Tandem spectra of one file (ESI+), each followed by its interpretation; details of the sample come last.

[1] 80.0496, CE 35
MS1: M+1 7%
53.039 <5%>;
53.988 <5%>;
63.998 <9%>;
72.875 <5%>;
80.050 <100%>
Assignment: Ion formula probably C5H6N+. May be an in-source fragment. Retention time: 2.2 min.

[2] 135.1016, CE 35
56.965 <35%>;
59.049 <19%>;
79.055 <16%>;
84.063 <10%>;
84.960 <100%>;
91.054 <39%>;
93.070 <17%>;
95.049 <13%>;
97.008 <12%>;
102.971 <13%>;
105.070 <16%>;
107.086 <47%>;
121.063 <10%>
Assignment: Ion formula probably C6H15O3+. Much of the strong signal is not assigned to this ion. The spectrum may be mixed. Retention time: 2.2 min.

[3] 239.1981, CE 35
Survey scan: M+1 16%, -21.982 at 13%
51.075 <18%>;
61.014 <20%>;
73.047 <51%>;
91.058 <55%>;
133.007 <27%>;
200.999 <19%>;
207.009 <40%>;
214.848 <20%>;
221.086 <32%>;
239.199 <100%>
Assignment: Reads as siloxane background ion. (p = 0.95). Retention time: 2.3 min.

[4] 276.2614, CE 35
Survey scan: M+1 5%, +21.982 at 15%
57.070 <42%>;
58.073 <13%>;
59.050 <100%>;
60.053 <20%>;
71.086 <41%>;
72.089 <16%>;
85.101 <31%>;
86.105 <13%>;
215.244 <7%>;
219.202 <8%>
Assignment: C16H35O3+; most likely C16H34O3 as [M+H]+. No structure assigned. The selected precursor is its M+1 isotope peak. (p = 0.92). Retention time: 2.3 min.

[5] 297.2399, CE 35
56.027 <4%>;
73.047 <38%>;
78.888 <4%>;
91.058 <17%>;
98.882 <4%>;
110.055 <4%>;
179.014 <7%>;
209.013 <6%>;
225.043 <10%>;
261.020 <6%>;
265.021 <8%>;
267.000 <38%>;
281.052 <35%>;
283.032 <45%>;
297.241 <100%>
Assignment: The ion is C16H34NaO3+. This ion alone may not settle the call. Much of the strong signal is not assigned to this ion. The spectrum may be mixed. Retention time: 2.3 min.

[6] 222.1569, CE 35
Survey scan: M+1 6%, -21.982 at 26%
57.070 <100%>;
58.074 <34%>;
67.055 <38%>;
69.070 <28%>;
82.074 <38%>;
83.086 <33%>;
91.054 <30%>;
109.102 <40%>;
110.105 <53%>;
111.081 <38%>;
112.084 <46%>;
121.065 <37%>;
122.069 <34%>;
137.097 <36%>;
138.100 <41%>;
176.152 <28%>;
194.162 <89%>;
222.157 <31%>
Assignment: The ion is C14H21O2+. The selected precursor is its M+1 isotope peak. Retention time: 2.3 min.

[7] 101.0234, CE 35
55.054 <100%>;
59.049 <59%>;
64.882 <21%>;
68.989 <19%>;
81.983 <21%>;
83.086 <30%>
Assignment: The ion is C4H5O3+. A better scan would help confirm this. Much of the strong signal is not assigned to this ion. The spectrum may be mixed. Retention time: 2.3 min.

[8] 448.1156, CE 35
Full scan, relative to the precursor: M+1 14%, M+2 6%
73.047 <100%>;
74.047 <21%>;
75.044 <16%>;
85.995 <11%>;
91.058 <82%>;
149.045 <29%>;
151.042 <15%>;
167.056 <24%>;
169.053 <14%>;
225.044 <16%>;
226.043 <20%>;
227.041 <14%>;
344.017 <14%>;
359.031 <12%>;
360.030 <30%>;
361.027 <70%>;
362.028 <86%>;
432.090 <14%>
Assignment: Reads as metal adduct ion. (p = 0.89). Retention time: 2.3 min.

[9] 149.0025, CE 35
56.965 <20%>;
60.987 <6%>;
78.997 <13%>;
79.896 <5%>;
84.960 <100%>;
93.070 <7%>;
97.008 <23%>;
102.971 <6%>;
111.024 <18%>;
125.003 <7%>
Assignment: Reads as calcium adduct ion (CaC5H5N2O+). (p = 0.70) The spectrum may be mixed. Retention time: 2.3 min.

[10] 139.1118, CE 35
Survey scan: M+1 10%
55.054 <10%> (C4H7+ loss of C5H8O);
56.965 <11%>;
69.034 <100%> (C4H5O+ loss of C5H10);
69.070 <12%> (C5H9+ loss of C4H6O);
78.997 <6%>;
79.054 <10%> (C6H7+ loss of C3H8O);
81.070 <7%> (C6H9+ loss of C3H6O);
83.050 <17%> (C5H7O+ loss of C4H8);
84.960 <67%>;
93.070 <10%> (C7H9+ loss of C2H6O);
95.049 <6%> (C6H7O+ loss of C3H8);
95.086 <8%> (C7H11+ loss of C2H4O);
97.008 <14%>;
97.065 <10%> (C6H9O+ loss of C3H6);
102.971 <8%>;
111.024 <11%>;
121.102 <10%> (C9H13+ loss of H2O);
139.112 <85%> (C9H15O+ precursor)
Assignment: C9H15O+; most likely C9H14O as [M+H]+. No structure assigned. (p = 0.84). Retention time: 2.3 min.
Structure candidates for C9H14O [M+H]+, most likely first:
- Isophorone, CC1=CC(=O)CC(C)(C)C1 (49%)
- 3,4,5-trimethylcyclohex-2-en-1-one, CC1=CC(=O)CC(C)C1C (9%)
- 3,5-dimethylcyclohept-2-en-1-one, CC1=CC(=O)CCC(C)C1 (5%)
- 5-ethyl-3-methylcyclohex-2-en-1-one, CCC1CC(=O)C=C(C)C1 (5%)
- none of these (32%)

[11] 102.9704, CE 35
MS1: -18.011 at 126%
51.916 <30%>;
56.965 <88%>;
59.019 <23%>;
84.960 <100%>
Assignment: Reads as inorganic or metal-containing ion. (p = 0.65). Retention time: 2.3 min.

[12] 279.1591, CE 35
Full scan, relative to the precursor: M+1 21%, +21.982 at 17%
56.050 <2%>;
57.070 <10%> (C4H9+);
59.049 <3%>;
76.039 <2%>;
84.045 <22%>;
86.956 <2%>;
121.029 <5%> (C7H5O2+);
122.027 <2%>;
130.050 <12%>;
149.024 <100%> (C8H5O3+);
177.034 <3%>;
201.047 <3%>;
219.058 <7%>
Assignment: [M+H]+ of C16H22O4; probably Dibutyl phthalate, CCCCOC(=O)c1ccccc1C(=O)OCCCC or a near isomer. (p = 0.74). Retention time: 2.3 min.
Structure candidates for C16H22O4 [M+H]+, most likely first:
- Dibutyl phthalate, CCCCOC(=O)c1ccccc1C(=O)OCCCC (74%)
- Diisobutyl phthalate, CC(C)COC(=O)c1ccccc1C(=O)OCC(C)C (6%)
- none of these (20%)

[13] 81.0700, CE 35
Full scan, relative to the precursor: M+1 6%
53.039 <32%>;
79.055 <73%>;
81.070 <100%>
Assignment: The ion is C6H9+. Retention time: 2.3 min.

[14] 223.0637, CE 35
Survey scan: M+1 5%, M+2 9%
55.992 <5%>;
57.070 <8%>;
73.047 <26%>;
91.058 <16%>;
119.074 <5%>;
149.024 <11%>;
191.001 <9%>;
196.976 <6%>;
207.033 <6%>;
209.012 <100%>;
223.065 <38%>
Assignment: Reads as metal adduct ion. (p = 0.55). Retention time: 2.3 min.

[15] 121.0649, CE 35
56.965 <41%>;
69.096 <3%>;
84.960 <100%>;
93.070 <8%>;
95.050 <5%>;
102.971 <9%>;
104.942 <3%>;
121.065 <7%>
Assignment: The ion is C8H9O+. May be an in-source fragment. Much of the strong signal is not assigned to this ion. The spectrum may be mixed. Retention time: 2.3 min.

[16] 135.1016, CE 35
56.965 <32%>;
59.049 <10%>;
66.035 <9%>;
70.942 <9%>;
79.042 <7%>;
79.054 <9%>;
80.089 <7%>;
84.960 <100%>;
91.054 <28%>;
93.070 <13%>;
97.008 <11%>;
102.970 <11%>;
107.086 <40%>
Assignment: Ion formula probably C6H15O3+. Much of the strong signal is not assigned to this ion. The spectrum may be mixed. Retention time: 2.3 min.

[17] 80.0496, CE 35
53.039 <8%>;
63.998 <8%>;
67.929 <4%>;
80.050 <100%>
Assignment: The ion is C5H6N+. Retention time: 2.3 min.

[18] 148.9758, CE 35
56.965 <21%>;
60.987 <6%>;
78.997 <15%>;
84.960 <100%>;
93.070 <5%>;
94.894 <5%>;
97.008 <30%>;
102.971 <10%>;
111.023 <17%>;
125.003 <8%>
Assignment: Neutral losses: CH2O2 + H2O to 84.960. Formula: undetermined. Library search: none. The spectrum may be mixed. Retention time: 2.3 min.

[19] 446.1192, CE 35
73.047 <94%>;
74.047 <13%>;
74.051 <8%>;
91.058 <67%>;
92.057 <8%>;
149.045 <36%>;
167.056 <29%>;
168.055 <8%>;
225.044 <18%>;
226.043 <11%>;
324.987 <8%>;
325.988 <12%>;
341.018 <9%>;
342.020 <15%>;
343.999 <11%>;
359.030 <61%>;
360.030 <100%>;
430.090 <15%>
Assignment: Reads as siloxane background ion. (p = 0.95). Retention time: 2.3 min.

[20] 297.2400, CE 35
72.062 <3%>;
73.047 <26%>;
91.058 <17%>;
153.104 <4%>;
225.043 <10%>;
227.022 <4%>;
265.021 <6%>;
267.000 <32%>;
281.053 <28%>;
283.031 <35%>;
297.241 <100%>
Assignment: The ion is C16H34NaO3+. This ion alone may not settle the call. Much of the strong signal is not assigned to this ion. The spectrum may be mixed. Retention time: 2.4 min.

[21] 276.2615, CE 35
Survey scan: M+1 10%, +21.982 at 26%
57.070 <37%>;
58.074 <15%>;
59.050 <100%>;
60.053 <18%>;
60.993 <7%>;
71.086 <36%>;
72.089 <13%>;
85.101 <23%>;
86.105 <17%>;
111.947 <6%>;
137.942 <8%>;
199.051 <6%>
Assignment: C16H35O3+; most likely C16H34O3 as [M+H]+. No structure assigned. The selected precursor is its M+1 isotope peak. (p = 0.92). Retention time: 2.4 min.

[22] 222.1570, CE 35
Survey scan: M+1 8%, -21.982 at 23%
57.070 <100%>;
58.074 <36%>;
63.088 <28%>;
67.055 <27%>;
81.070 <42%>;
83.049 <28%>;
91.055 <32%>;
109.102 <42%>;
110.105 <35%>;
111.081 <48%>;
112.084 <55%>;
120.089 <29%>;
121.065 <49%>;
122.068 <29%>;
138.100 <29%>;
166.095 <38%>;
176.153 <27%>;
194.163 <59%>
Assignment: The ion is C14H21O2+. The selected precursor is its M+1 isotope peak. Retention time: 2.4 min.

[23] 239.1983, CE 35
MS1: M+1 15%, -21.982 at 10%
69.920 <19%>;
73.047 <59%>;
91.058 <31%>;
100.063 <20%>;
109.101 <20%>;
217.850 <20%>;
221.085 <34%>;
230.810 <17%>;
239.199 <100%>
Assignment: Reads as siloxane background ion. A better scan would help confirm this. (p = 0.93). Retention time: 2.4 min.

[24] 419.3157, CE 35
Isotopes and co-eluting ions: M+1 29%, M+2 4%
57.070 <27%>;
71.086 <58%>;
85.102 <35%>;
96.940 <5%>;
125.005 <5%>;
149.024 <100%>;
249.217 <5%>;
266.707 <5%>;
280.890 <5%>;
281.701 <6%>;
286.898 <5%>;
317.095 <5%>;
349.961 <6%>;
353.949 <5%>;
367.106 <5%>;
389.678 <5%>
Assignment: Ranked ion formulas (unconfirmed): C26H43O4+ (51% of fragment height). The first would be C26H42O4 as [M+H]+. If C26H43O4+: fragment formulas: 149.024 C8H5O3+, 85.102 C6H13+, 71.086 C5H11+, 57.070 C4H9+. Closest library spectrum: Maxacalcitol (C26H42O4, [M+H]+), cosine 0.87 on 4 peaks; too weak to name it. Retention time: 2.4 min.

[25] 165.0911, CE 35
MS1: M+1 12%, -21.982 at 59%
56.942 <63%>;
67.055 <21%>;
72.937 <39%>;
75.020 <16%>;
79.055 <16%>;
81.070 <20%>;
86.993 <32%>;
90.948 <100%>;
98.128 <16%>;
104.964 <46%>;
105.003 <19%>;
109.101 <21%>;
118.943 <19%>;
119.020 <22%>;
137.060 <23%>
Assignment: Ion formula probably C10H13O2+. Much of the strong signal is not assigned to this ion. Retention time: 2.4 min.

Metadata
Sample origin: Vibrio cholerae
Instrument: Thermo Fusion Orbitrap
Method: rp pos
Material: bacterial cells
Strain: N16961 background
Sample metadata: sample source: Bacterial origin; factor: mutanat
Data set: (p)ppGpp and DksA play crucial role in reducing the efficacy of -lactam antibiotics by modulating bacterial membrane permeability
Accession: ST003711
